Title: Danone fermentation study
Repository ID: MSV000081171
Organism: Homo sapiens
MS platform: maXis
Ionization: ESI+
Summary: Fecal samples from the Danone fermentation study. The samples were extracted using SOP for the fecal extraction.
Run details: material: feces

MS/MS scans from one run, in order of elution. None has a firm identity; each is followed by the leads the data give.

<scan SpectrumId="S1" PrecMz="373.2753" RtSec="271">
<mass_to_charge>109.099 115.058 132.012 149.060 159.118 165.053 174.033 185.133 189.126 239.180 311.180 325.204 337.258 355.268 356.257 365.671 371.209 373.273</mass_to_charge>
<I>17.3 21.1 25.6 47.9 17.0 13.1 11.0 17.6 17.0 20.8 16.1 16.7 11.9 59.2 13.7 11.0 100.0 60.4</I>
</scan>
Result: The ion is C24H37O3+. This scan alone may not settle the call.

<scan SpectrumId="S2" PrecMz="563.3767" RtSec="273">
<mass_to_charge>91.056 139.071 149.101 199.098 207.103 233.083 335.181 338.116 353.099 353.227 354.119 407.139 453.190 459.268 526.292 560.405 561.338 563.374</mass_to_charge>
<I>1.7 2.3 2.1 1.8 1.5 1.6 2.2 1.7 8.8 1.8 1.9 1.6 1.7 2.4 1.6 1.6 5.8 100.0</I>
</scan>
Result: Tentative composition C27H56NaO10+. Another ion of the same compound would help confirm this.

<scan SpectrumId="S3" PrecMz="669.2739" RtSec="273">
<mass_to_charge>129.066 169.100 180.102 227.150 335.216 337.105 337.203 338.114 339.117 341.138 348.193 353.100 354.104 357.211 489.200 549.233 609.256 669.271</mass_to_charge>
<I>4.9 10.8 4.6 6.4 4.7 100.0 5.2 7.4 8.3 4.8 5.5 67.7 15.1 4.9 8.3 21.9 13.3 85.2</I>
<label>"C5H9N2O2+" "C13H13+" "C10H14NO2+" "C10H19N4O2+" "" "" "" "" "" "" "" "" "" "" "" "C33H33N4O2S+ loss of C2H9NaO4" "" "precursor"</label>
</scan>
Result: Tentative composition C35H42N4NaO6S+. This scan alone may not settle the call. (p = 0.73).
Structure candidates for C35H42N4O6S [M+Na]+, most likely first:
  COc1ccc2c(OC3CC4C(=O)NC5(C(=O)O)CC5C=CCCCCN(C)C(=O)C4C3)cc(-c3nc(C(C)C)cs3)nc2c1C (0.28)
  COc1ccc2c(OC34CCCC3C(=O)N(C)CCCCC=CC3CC3(C(=O)O)NC4=O)cc(-c3nc(C(C)C)cs3)nc2c1C (0.04)
  other (0.68)
